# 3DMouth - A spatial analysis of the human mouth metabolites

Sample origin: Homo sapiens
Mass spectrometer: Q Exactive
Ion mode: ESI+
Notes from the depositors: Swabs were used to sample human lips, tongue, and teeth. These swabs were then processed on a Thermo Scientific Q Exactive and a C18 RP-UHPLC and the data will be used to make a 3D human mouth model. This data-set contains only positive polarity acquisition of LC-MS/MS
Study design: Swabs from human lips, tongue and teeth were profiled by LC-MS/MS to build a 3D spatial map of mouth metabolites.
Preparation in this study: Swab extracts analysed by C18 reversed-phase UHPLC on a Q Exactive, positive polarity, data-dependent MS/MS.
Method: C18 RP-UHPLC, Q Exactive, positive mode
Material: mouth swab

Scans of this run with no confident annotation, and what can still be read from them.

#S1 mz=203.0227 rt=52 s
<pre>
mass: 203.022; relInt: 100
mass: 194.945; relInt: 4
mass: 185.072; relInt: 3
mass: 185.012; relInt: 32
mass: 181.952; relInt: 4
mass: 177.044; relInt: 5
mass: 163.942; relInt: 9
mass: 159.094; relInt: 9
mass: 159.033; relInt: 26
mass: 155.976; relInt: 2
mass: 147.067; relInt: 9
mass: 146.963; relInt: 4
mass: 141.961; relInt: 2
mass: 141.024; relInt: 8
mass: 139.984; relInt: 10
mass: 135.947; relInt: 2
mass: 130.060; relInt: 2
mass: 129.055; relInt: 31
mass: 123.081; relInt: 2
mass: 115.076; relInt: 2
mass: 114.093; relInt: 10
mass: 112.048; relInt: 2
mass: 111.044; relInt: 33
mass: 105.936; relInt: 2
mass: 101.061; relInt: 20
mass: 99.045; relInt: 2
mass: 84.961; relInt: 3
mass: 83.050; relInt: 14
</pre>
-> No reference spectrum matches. Formula candidates: C5H7N4O3S+ 0.09. Precursor loses H2O to 185.012, CO2 to 159.033.

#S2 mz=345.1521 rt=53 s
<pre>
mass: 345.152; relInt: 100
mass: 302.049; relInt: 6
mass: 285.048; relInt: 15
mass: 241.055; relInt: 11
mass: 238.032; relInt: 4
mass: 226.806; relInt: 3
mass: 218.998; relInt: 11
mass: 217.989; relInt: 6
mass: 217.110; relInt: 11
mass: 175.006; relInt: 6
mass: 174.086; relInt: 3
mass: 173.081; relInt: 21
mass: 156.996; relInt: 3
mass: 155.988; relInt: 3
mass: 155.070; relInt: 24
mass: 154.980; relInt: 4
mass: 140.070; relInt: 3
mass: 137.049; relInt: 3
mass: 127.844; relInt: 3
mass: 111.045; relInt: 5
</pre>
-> Best ion formula, uncertain: C14H26NaO8+. This ion alone may not settle the call.

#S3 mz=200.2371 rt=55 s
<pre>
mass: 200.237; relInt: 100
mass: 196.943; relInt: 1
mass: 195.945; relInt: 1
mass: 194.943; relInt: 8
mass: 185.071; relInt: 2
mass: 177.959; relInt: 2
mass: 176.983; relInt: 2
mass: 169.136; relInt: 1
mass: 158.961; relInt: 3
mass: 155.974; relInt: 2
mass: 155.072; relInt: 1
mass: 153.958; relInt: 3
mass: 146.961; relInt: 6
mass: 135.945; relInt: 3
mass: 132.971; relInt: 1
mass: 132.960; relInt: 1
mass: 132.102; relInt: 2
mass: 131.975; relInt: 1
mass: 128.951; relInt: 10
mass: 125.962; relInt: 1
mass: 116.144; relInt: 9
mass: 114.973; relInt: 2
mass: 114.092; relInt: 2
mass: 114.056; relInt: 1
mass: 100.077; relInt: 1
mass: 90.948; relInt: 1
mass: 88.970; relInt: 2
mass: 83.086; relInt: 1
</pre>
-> Best ion formula, uncertain: C13H30N+. This scan alone may not settle the call.

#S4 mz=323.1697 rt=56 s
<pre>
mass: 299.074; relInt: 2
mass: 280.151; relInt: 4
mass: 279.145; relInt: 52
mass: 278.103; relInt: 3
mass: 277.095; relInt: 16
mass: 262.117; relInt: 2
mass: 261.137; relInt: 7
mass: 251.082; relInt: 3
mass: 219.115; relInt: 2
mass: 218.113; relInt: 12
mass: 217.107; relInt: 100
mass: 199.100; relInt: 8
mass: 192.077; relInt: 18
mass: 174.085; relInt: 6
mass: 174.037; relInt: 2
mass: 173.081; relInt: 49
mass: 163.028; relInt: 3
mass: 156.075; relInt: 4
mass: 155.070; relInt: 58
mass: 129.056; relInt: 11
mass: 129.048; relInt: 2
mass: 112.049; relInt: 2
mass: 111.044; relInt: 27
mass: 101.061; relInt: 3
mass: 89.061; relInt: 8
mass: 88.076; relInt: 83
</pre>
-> [M+H]+ of C14H26O8; best candidate, uncertain: bis[2-(2-hydroxyethoxy)ethyl] hexanedioate, O=C(CCCCC(=O)OCCOCCO)OCCOCCO. Confidence 0.63.
Peak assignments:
  m/z 89.061 C4H9O2+
  m/z 111.044 C6H7O2+
  m/z 129.056 C6H9O3+ (loss of C8H18O5)
  m/z 173.081 C8H13O4+ (loss of C6H14O4)
  m/z 217.107 C10H17O5+ (loss of C4H10O3)
  m/z 261.137 C12H21O6+ (loss of C2H6O2)
  m/z 279.145 C12H23O7+ (loss of C2H4O)
Chance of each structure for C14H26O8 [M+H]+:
  bis[2-(2-hydroxyethoxy)ethyl] hexanedioate, O=C(CCCCC(=O)OCCOCCO)OCCOCCO (63%)
  not listed (37%)

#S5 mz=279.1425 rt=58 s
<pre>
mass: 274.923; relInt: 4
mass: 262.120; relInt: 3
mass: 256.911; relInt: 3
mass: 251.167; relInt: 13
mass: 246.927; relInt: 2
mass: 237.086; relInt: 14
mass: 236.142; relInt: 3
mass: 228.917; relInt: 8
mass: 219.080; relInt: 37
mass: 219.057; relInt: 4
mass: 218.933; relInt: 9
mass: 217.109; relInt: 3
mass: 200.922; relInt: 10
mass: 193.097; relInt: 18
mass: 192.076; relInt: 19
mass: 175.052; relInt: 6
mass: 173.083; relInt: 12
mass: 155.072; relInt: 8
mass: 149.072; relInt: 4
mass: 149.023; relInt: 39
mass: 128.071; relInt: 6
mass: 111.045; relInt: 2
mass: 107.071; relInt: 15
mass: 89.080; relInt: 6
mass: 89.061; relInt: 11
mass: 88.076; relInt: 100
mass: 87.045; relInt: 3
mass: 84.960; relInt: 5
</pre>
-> Likely formula C13H18N4O3 ([M+H]+, ion C13H19N4O3+). Confidence 0.88.
Peak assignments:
  m/z 88.076 C4H10NO+ (loss of C9H9N3O2)
  m/z 107.071 C4H11O3+ (loss of C9H8N4)
  m/z 128.071 C6H10NO2+ (loss of C7H9N3O)
  m/z 149.023 C8H5O3+ (loss of C5H14N4)
  m/z 149.072 C8H9N2O+ (loss of C5H10N2O2)
  m/z 173.083 C9H9N4+ (loss of C4H10O3)
  m/z 175.052 C9H7N2O2+ (loss of C4H12N2O)
  m/z 192.076 C9H10N3O2+ (loss of C4H9NO)
  m/z 193.097 C10H13N2O2+ (loss of C3H6N2O)

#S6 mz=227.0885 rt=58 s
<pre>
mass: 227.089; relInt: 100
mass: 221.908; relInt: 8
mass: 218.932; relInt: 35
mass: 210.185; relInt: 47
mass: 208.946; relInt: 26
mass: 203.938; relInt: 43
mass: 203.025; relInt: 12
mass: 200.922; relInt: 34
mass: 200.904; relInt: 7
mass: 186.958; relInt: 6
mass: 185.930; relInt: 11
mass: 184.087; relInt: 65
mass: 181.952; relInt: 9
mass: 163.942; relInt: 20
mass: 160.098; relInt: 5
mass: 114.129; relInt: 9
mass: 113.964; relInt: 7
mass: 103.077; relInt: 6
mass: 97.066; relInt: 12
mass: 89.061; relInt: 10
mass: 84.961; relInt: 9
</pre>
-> Likely inorganic or metal-containing ion. This scan alone may not settle the call. Confidence 0.78.

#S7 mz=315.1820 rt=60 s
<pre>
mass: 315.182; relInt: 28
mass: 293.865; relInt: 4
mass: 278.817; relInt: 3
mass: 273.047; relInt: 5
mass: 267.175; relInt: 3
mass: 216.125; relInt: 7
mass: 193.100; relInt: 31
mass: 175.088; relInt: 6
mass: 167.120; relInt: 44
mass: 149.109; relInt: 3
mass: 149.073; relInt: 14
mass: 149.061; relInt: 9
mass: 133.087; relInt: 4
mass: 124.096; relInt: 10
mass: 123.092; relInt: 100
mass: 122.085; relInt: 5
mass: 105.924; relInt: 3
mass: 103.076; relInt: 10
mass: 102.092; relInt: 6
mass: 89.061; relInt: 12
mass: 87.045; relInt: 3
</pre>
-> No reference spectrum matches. Formula candidates: C17H23N4O2+ 0.36. Small ions: 167.120 C9H15N2O+, 89.061 C4H9O2+.

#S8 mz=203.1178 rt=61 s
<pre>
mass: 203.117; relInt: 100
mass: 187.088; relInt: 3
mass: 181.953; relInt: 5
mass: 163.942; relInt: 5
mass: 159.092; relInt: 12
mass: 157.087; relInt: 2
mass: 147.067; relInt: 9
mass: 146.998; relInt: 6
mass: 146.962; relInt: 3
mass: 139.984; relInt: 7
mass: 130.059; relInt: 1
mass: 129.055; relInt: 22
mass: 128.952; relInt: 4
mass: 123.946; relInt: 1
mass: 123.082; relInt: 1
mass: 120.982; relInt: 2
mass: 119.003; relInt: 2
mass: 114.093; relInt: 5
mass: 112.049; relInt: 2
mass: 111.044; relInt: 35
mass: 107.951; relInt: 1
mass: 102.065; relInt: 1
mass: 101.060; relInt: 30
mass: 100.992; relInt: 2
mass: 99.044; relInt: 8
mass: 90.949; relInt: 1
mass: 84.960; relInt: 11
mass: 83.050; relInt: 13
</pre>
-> Best ion formula, uncertain: C12H15N2O+. This scan alone may not settle the call.

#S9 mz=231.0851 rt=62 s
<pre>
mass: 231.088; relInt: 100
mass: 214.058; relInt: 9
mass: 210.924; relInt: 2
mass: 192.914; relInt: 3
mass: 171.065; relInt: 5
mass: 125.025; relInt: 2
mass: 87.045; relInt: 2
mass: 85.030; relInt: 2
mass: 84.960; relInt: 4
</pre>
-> Likely formula C9H12N4O2 ([M+Na]+, ion C9H12N4NaO2+). This scan alone may not settle the call. Confidence 0.82.
Peak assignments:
  m/z 85.030 C4H5O2+ (loss of C5H7N4Na)
  m/z 87.045 C4H7O2+ (loss of C5H5N4Na)
  m/z 171.065 C7H8N4Na+ (loss of C2H4O2)
  m/z 214.058 C9H9N3NaO2+ (loss of NH3)
  m/z 231.088 C9H12N4NaO2+ precursor

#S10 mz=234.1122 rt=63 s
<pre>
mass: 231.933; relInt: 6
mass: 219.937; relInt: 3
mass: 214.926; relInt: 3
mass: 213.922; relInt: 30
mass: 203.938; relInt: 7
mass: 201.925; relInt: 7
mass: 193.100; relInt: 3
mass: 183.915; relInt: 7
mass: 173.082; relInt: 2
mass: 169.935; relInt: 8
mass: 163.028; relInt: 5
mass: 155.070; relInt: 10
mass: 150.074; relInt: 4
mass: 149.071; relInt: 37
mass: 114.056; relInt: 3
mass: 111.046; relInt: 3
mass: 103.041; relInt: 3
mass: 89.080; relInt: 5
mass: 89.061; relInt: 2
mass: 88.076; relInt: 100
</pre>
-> Best ion formula, uncertain: C13H16NO3+. Confidence 0.56.
Peak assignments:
  m/z 88.076 C4H10NO+ (loss of C9H6O2)

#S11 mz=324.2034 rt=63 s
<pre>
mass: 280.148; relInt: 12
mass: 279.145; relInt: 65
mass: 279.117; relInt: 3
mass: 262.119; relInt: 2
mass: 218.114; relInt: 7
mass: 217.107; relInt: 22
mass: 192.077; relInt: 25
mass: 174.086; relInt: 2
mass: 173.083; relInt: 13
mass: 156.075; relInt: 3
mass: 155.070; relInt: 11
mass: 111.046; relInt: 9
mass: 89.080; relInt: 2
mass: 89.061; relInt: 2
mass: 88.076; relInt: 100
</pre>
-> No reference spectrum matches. Formula candidates: C14H30NO7+ 0.09. Precursor loses C2H7N to 279.145. Small ions: 88.076 C4H10NO+.

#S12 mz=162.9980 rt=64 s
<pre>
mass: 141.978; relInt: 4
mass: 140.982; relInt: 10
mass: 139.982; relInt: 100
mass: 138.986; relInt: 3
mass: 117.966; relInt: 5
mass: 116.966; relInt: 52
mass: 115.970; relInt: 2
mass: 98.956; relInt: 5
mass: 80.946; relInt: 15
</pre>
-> Likely inorganic or metal-containing ion. Confidence 0.80.

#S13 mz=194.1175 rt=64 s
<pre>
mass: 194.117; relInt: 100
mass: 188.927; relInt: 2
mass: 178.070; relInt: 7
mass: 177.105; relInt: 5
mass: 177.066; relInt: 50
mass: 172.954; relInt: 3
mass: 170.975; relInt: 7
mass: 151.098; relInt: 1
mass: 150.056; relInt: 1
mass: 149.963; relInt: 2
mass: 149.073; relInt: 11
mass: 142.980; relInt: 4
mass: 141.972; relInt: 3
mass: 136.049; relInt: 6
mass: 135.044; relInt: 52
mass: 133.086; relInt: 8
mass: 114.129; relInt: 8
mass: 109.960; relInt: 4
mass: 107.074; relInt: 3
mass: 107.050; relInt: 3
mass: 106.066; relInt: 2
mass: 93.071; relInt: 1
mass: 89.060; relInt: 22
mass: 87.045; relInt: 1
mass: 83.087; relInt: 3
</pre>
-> Ion formula C11H16NO2+; adduct and structure open.

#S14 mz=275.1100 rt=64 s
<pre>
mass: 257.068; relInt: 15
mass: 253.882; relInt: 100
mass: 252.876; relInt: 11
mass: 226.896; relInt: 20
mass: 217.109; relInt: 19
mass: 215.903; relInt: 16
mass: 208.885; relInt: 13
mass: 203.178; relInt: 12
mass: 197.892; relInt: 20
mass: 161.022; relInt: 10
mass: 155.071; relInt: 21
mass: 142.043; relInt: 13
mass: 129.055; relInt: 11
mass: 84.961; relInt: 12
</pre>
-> Likely inorganic or metal-containing ion. Confidence 0.80.

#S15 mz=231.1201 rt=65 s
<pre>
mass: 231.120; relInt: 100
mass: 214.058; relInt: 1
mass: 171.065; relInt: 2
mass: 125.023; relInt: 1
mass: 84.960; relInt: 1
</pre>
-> Best ion formula, uncertain: C9H20NaO5+. This scan alone may not settle the call.

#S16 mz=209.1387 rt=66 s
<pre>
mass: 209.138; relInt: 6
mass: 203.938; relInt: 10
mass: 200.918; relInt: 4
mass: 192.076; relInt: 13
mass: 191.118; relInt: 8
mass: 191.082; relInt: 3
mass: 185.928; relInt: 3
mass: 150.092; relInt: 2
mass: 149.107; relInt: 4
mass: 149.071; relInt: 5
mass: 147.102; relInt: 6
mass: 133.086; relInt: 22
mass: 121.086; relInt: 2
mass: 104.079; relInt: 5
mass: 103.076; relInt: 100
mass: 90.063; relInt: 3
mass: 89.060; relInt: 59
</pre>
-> Likely COCCOCCOCCOCCO (C9H20O5, [M+H]+). Likely class: Organooxygen compounds. Confidence 0.74.
Peak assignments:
  m/z 89.060 C4H9O2+ (loss of C5H12O3)
  m/z 103.076 C5H11O2+ (*CCOCCOC)
  m/z 147.102 C7H15O3+ (*CCOCCOCCOC)
  m/z 209.138 C9H21O5+ precursor
Chance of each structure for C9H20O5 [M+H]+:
  COCCOCCOCCOCCO (74%)
  not listed (26%)

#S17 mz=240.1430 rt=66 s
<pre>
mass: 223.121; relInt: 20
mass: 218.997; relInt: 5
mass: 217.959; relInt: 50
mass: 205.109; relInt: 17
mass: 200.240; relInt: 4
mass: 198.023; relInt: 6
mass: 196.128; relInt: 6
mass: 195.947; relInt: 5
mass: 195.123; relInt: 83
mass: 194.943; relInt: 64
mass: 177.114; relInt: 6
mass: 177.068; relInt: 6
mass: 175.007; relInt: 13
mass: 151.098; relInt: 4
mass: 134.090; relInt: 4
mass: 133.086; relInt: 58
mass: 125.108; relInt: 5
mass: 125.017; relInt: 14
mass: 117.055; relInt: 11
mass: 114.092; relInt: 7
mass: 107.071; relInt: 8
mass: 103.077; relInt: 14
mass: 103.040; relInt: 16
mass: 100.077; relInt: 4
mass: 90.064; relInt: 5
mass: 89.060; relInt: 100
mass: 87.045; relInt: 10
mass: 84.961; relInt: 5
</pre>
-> [M+NH4]+ of C9H18O6; best candidate, uncertain: 2-[2-[2-(2-hydroxyethoxy)ethoxy]ethoxy]ethyl formate, O=COCCOCCOCCOCCO. Confidence 0.52.
Peak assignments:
  m/z 87.045 C4H7O2+ (loss of C5H15NO4)
  m/z 89.060 C4H9O2+ (loss of C5H13NO4)
  m/z 103.040 C4H7O3+ (loss of C5H15NO3)
  m/z 103.077 C5H11O2+ (loss of C4H11NO4)
  m/z 107.071 C4H11O3+ (loss of C5H11NO3)
  m/z 117.055 C5H9O3+ (loss of C4H13NO3)
  m/z 151.098 C6H15O4+ (loss of C3H7NO2)
  m/z 177.114 C8H17O4+ (loss of CH5NO2)
  m/z 195.123 C8H19O5+ (loss of CH3NO)
  m/z 205.109 C9H17O5+ (loss of H2O + NH3)
  m/z 223.121 C9H19O6+ (loss of NH3)
Chance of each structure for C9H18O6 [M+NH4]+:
  2-[2-[2-(2-hydroxyethoxy)ethoxy]ethoxy]ethyl formate, O=COCCOCCOCCOCCO (52%)
  not listed (48%)

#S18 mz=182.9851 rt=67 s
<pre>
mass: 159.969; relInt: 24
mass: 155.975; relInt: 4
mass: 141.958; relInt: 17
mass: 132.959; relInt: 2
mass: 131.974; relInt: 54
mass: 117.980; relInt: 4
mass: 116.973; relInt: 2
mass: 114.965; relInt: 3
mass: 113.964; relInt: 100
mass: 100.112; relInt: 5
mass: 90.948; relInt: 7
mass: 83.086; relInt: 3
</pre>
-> Likely inorganic or metal-containing ion. Confidence 0.80.

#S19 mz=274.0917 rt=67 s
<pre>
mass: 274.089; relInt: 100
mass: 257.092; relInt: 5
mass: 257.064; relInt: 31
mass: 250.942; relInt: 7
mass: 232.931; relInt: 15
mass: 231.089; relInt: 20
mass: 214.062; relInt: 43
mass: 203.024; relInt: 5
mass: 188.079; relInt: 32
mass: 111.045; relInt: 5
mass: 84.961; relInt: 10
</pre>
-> Likely formula C10H13N5O3 ([M+Na]+, ion C10H13N5NaO3+). This ion alone may not settle the call. Confidence 0.81.
Peak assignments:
  m/z 111.045 C6H7O2+ (loss of C4H6N5NaO)
  m/z 214.062 C9H9N3NaO2+ (loss of CH4N2O)
  m/z 231.089 C9H12N4NaO2+ (loss of HNCO)
  m/z 257.064 C10H10N4NaO3+ (loss of NH3)
  m/z 274.089 C10H13N5NaO3+ precursor
